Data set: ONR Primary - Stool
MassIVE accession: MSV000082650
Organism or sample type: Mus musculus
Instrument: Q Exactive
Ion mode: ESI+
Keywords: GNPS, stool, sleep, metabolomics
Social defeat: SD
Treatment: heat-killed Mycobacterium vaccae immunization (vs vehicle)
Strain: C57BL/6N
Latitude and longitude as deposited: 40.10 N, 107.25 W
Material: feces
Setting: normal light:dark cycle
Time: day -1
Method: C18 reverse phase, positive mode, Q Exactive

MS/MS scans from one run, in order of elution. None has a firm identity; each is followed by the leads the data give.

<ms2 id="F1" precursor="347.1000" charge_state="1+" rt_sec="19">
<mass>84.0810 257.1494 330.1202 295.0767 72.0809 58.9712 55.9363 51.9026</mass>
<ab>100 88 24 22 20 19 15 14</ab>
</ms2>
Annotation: Fragments with one fitting formula: 84.0810 C5H10N+, 72.0809 C4H10N+. Often a marker: 84.0810 (lysine or pipecolate immonium); isomers are possible.

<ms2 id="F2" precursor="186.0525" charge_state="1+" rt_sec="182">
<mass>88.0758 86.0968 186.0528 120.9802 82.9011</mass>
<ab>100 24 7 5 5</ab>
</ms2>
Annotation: Ion C4H13NO5P+, likely [M+H]+ of C4H12NO5P; structure open. This scan alone may not settle the call.
Annotated peaks: 88.0758 = C4H10NO+ (loss of H3PO4); 186.0528 = C4H13NO5P+ (precursor)
Chance of each structure for C4H12NO5P [M+H]+: 2-(2-hydroxyethylamino)ethyl dihydrogen phosphate, O=P(O)(O)OCCNCCO (12%); CNCC(O)COP(=O)(O)O (in silico) (6%); none of these (82%)

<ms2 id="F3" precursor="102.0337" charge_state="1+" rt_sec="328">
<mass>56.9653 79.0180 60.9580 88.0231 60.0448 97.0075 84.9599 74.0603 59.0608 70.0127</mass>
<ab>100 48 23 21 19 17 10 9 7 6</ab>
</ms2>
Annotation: No confident match or formula.

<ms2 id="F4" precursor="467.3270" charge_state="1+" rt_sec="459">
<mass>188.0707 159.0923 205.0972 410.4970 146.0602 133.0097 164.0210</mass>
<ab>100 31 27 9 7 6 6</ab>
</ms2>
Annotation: Ion C29H43N2O3+, likely [M+H]+ of C29H42N2O3; structure open. Class: Carboxylic acids and derivatives.
Annotated peaks: 146.0602 = C9H8NO+; 159.0923 = C10H11N2+; 188.0707 = C11H10NO2+; 205.0972 = C11H13N2O2+
